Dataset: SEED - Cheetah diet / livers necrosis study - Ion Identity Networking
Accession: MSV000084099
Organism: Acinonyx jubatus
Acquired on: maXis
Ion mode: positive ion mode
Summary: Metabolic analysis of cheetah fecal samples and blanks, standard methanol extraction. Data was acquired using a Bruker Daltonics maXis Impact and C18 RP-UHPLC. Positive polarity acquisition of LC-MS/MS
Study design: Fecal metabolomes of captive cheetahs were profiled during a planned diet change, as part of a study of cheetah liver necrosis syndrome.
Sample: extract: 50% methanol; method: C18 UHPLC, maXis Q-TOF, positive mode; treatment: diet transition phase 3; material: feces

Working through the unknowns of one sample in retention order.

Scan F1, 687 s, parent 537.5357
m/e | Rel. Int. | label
281.295 | 0.17 | C18H37N2+
282.280 | 1.00 | C18H36NO+
283.283 | 0.20 | 
284.286 | 0.02 | 
299.306 | 0.20 | C18H39N2O+
300.309 | 0.04 | 
537.533 | 0.03 | precursor
Interpretation: [M+H]+ of C34H68N2O2; a weak lead is N-[2-(hexadecanoylamino)ethyl]hexadecanamide, CCCCCCCCCCCCCCCC(=O)NCCNC(=O)CCCCCCCCCCCCCCC or something close to it. (p = 0.68).
Possible structures for C34H68N2O2 [M+H]+ (probability): N-[2-(hexadecanoylamino)ethyl]hexadecanamide, CCCCCCCCCCCCCCCC(=O)NCCNC(=O)CCCCCCCCCCCCCCC: 0.68; something else: 0.32

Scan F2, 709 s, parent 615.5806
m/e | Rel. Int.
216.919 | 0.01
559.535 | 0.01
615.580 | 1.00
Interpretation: Likely inorganic or metal-containing ion. This scan alone may not settle the call. (p = 0.78)

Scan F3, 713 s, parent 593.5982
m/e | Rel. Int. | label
90.977 | 0.01 | 
184.893 | 0.02 | 
216.923 | 0.02 | 
282.279 | 0.04 | 
286.990 | 0.02 | 
309.326 | 0.26 | C20H41N2+
310.311 | 1.00 | C20H40NO+
311.314 | 0.19 | 
312.321 | 0.04 | 
327.336 | 0.26 | C20H43N2O+
328.340 | 0.06 | 
338.357 | 0.02 | 
591.502 | 0.02 | 
593.598 | 0.08 | precursor
Interpretation: [M+H]+ of C38H76N2O2; probably CCCCCCCCCCCCCCCCCC(=O)NCCNC(=O)CCCCCCCCCCCCCCCCC or a near isomer. (p = 0.75).
Possible structures for C38H76N2O2 [M+H]+ (probability): CCCCCCCCCCCCCCCCCC(=O)NCCNC(=O)CCCCCCCCCCCCCCCCC: 0.75; something else: 0.25
